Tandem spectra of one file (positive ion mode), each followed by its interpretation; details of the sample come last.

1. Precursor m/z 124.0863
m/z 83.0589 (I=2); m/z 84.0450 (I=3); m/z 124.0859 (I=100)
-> Composition C6H10N3+; not identified further. This scan alone may not settle the call. RT 478 s.

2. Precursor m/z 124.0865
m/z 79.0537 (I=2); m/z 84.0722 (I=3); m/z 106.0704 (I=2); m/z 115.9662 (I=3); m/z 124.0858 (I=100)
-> Best ion formula, uncertain: C6H10N3+. RT 483 s.

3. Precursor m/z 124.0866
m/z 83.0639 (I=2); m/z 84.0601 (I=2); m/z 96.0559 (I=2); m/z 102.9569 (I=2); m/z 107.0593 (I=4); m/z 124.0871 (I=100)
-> Composition C6H10N3+; not identified further. RT 490 s.

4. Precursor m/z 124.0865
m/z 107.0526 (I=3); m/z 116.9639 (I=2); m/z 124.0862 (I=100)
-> Composition C6H10N3+; not identified further. This scan alone may not settle the call. RT 492 s.

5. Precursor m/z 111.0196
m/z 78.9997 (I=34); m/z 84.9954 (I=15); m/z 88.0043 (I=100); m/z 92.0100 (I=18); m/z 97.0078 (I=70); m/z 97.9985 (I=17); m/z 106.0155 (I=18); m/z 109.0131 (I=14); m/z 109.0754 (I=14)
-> Best ion formula, uncertain: C2H8O3P+. This scan alone may not settle the call. Much of the strong signal is not assigned to this ion. RT 530 s.

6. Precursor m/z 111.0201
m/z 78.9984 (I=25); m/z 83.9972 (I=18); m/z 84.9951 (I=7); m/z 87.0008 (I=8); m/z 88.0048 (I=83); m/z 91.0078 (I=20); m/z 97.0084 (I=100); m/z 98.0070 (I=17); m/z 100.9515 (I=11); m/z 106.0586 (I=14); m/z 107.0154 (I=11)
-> Best ion formula, uncertain: C2H8O3P+. This scan alone may not settle the call. Much of the strong signal is not assigned to this ion. RT 534 s.

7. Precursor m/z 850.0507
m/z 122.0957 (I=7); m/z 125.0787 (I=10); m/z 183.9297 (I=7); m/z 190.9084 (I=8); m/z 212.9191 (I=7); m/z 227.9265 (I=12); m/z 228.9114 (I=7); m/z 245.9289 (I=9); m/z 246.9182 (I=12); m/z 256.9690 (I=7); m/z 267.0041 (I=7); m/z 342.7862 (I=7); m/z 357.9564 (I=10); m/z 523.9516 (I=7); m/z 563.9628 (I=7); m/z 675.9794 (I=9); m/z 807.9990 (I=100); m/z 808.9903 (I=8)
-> Precursor loses C3H6 to 807.9990. By mass alone: 122.0957 C8H12N+. Formula: undetermined. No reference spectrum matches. RT 535 s.

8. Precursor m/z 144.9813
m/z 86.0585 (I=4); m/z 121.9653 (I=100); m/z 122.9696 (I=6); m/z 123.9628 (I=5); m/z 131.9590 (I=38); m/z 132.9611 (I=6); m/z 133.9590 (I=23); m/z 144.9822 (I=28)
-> Reads as inorganic or metal-containing ion. Confidence 0.80. RT 550 s.

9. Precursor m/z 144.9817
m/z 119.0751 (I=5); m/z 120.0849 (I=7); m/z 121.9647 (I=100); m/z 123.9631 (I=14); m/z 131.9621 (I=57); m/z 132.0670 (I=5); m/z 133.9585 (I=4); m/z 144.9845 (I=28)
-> Reads as inorganic or metal-containing ion. Confidence 0.80. RT 551 s.

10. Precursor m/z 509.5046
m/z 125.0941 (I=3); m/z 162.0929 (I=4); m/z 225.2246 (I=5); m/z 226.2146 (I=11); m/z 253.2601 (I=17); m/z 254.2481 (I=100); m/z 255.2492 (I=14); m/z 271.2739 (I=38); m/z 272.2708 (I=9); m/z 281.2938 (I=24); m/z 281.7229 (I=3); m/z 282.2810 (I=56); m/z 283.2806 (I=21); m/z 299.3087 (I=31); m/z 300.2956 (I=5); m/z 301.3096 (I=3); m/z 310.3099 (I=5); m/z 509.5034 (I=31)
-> Tentatively N-[2-(tetradecanoylamino)ethyl]hexadecanamide, CCCCCCCCCCCCCCCC(=O)NCCNC(=O)CCCCCCCCCCCCC or a related isomer (C32H64N2O2, [M+H]+). This scan alone may not settle the call. Confidence 0.69. RT 558 s.
Annotated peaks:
226.2146 = C14H28NO+
254.2481 = C16H32NO+
271.2739 = C16H35N2O+
281.2938 = C18H37N2+
310.3099 = C20H40NO+
509.5034 = C32H65N2O2+ (precursor)
Structure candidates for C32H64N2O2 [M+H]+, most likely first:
N-[2-(tetradecanoylamino)ethyl]hexadecanamide, CCCCCCCCCCCCCCCC(=O)NCCNC(=O)CCCCCCCCCCCCC: 0.69
other: 0.31

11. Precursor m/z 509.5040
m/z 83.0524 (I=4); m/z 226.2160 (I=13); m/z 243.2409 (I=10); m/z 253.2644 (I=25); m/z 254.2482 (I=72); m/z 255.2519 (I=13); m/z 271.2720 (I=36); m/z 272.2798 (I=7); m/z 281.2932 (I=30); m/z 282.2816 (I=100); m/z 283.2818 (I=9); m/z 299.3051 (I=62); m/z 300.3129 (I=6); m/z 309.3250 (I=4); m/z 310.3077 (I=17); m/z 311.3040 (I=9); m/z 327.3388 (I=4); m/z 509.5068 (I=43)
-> Likely formula C32H64N2O2 ([M+H]+, ion C32H65N2O2+). Likely class: Fatty Acyls. Confidence 0.93. RT 558 s.
Annotated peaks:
226.2160 = C14H28NO+
243.2409 = C14H31N2O+
253.2644 = C16H33N2+
254.2482 = C16H32NO+
271.2720 = C16H35N2O+
281.2932 = C18H37N2+
299.3051 = C18H39N2O+
309.3250 = C20H41N2+
310.3077 = C20H40NO+
311.3040 = C19H39N2O+
509.5068 = C32H65N2O2+ (precursor)
Structure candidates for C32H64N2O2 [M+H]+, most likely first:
N-[2-(tetradecanoylamino)ethyl]hexadecanamide, CCCCCCCCCCCCCCCC(=O)NCCNC(=O)CCCCCCCCCCCCC: 0.50
other: 0.50

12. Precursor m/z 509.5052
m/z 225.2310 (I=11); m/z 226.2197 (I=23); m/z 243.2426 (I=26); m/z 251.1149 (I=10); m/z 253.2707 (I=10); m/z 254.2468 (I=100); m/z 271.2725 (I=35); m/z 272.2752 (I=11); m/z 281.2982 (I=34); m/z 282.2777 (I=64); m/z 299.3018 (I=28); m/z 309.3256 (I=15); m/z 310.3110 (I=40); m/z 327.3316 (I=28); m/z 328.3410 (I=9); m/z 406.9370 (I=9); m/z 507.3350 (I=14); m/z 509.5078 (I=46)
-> Likely formula C32H64N2O2 ([M+H]+, ion C32H65N2O2+). Likely class: Fatty Acyls. This scan alone may not settle the call. Confidence 0.89. RT 560 s.
Annotated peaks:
225.2310 = C14H29N2+
243.2426 = C14H31N2O+
254.2468 = C16H32NO+
271.2725 = C16H35N2O+
282.2777 = C18H36NO+
309.3256 = C20H41N2+
310.3110 = C20H40NO+
509.5078 = C32H65N2O2+ (precursor)
Structure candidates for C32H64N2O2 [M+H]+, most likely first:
N-[2-(tetradecanoylamino)ethyl]hexadecanamide, CCCCCCCCCCCCCCCC(=O)NCCNC(=O)CCCCCCCCCCCCC: 0.45
other: 0.55

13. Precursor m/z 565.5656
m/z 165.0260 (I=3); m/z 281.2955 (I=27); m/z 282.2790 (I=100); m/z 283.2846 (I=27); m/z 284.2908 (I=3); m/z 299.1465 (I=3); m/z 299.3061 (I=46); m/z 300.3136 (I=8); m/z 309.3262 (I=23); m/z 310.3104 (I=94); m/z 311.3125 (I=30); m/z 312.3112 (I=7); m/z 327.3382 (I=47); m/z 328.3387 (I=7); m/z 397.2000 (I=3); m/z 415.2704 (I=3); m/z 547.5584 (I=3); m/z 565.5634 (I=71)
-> [M+H]+ of C36H72N2O2; probably N-[2-(hexadecanoylamino)ethyl]octadecanamide, CCCCCCCCCCCCCCCCCC(=O)NCCNC(=O)CCCCCCCCCCCCCCC or a near isomer. Confidence 0.72. RT 571 s.
Annotated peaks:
281.2955 = C18H37N2+
282.2790 = C18H36NO+
299.3061 = C18H39N2O+
309.3262 = C20H41N2+
310.3104 = C20H40NO+
327.3382 = C20H43N2O+
565.5634 = C36H73N2O2+ (precursor)
Structure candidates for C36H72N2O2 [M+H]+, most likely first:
N-[2-(hexadecanoylamino)ethyl]octadecanamide, CCCCCCCCCCCCCCCCCC(=O)NCCNC(=O)CCCCCCCCCCCCCCC: 0.72
other: 0.28

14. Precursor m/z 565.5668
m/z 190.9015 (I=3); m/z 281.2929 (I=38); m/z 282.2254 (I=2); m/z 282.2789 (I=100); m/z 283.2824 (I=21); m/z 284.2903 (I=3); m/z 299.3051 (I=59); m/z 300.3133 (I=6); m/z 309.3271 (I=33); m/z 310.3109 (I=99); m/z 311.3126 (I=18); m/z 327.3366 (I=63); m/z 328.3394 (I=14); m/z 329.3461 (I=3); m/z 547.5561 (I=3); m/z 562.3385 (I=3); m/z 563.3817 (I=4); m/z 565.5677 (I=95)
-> [M+H]+ of C36H72N2O2; probably N-[2-(hexadecanoylamino)ethyl]octadecanamide, CCCCCCCCCCCCCCCCCC(=O)NCCNC(=O)CCCCCCCCCCCCCCC or a near isomer. Likely class: Fatty Acyls. Confidence 0.73. RT 571 s.
Annotated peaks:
281.2929 = C18H37N2+
282.2789 = C18H36NO+
299.3051 = C18H39N2O+
309.3271 = C20H41N2+
310.3109 = C20H40NO+
327.3366 = C20H43N2O+
565.5677 = C36H73N2O2+ (precursor)
Structure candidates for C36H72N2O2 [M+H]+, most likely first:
N-[2-(hexadecanoylamino)ethyl]octadecanamide, CCCCCCCCCCCCCCCCCC(=O)NCCNC(=O)CCCCCCCCCCCCCCC: 0.73
other: 0.27

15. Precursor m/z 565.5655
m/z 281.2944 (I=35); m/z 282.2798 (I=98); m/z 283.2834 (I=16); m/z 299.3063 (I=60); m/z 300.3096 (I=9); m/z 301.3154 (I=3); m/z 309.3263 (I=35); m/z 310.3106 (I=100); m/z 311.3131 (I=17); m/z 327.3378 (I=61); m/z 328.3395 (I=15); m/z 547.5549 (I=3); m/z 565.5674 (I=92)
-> [M+H]+ of C36H72N2O2; probably N-[2-(hexadecanoylamino)ethyl]octadecanamide, CCCCCCCCCCCCCCCCCC(=O)NCCNC(=O)CCCCCCCCCCCCCCC or a near isomer. Likely class: Fatty Acyls. Confidence 0.73. RT 573 s.
Annotated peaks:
281.2944 = C18H37N2+
282.2798 = C18H36NO+
299.3063 = C18H39N2O+
309.3263 = C20H41N2+
310.3106 = C20H40NO+
327.3378 = C20H43N2O+
565.5674 = C36H73N2O2+ (precursor)
Structure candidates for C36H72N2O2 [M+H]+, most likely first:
N-[2-(hexadecanoylamino)ethyl]octadecanamide, CCCCCCCCCCCCCCCCCC(=O)NCCNC(=O)CCCCCCCCCCCCCCC: 0.73
other: 0.27

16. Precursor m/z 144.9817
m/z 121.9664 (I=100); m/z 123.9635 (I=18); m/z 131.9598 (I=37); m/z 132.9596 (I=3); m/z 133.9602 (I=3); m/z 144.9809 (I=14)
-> Reads as inorganic or metal-containing ion. Confidence 0.80. RT 583 s.

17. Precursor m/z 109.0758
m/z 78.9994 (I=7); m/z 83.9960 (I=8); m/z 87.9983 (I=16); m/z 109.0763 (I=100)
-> Best ion formula, uncertain: C6H9N2+. RT 583 s.

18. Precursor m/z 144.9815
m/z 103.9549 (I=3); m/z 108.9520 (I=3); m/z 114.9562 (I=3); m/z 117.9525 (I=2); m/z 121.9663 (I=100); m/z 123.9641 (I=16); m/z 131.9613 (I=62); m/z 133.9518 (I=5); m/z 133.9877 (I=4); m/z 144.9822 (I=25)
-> Reads as inorganic or metal-containing ion. Confidence 0.80. RT 584 s.

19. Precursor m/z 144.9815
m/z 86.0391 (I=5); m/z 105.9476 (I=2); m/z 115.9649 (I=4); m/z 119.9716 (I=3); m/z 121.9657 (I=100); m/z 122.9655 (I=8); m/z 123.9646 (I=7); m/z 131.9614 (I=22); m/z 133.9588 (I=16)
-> Reads as inorganic or metal-containing ion. Confidence 0.80. RT 585 s.

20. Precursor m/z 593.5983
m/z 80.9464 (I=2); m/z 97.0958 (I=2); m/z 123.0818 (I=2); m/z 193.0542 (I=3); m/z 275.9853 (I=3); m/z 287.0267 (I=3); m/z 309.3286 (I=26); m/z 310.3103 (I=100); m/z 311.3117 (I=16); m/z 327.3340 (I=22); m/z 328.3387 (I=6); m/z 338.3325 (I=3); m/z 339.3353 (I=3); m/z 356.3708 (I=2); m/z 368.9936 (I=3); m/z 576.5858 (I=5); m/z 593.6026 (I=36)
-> Tentatively CCCCCCCCCCCCCCCCCC(=O)NCCNC(=O)CCCCCCCCCCCCCCCCC or a related isomer (C38H76N2O2, [M+H]+). Likely class: Fatty Acyls. This scan alone may not settle the call. Confidence 0.61. RT 589 s.
Annotated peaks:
310.3103 = C20H40NO+
327.3340 = C20H43N2O+
593.6026 = C38H77N2O2+ (precursor)
Structure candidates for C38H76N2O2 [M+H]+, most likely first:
CCCCCCCCCCCCCCCCCC(=O)NCCNC(=O)CCCCCCCCCCCCCCCCC: 0.61
other: 0.39

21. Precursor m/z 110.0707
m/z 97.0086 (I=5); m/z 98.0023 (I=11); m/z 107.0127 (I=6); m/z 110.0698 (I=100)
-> Best ion formula, uncertain: C5H8N3+. This scan alone may not settle the call. RT 594 s.

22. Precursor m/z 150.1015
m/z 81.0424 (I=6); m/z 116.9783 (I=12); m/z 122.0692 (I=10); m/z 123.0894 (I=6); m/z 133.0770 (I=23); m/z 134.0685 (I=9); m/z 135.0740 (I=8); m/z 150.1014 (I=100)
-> Best ion formula, uncertain: C8H12N3+. This scan alone may not settle the call. RT 594 s.

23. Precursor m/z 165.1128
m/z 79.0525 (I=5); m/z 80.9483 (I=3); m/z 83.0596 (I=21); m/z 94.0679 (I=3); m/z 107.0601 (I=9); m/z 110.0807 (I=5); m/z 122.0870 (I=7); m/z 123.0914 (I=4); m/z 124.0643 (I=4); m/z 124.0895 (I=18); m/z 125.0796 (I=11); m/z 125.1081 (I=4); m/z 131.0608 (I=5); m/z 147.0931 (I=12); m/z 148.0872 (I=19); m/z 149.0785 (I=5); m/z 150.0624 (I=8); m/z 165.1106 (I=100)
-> The ion at 83.0596 would be the monomer if this is a proton-bound dimer. By mass alone: 123.0914 C7H11N2+, 83.0596 C4H7N2+. Formula: undetermined. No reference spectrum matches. RT 596 s.

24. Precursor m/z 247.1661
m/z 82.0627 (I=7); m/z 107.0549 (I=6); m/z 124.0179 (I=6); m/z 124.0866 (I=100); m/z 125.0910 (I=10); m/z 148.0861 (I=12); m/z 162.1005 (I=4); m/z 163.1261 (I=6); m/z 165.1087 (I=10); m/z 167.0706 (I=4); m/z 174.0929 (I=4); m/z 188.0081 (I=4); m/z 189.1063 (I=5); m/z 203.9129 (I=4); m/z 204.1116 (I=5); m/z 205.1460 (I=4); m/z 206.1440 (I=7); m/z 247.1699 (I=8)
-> Composition C12H19N6+; not identified further. This scan alone may not settle the call. Confidence 0.97. RT 598 s.
Annotated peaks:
124.0866 = C6H10N3+
148.0861 = C8H10N3+ (loss of C4H9N3)

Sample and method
Source given for the study: Homo sapiens
MS platform: maXis
Preparation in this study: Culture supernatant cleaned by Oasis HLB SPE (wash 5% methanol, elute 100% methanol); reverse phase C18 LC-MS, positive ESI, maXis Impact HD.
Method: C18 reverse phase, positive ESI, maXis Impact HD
Strain: Escherichia coli MS 85-1
Medium: reinforced clostridial medium
Extract: SPE, 100% methanol elution
Setting: aerobic
Material: culture supernatant
Data set: HMP cultures full set
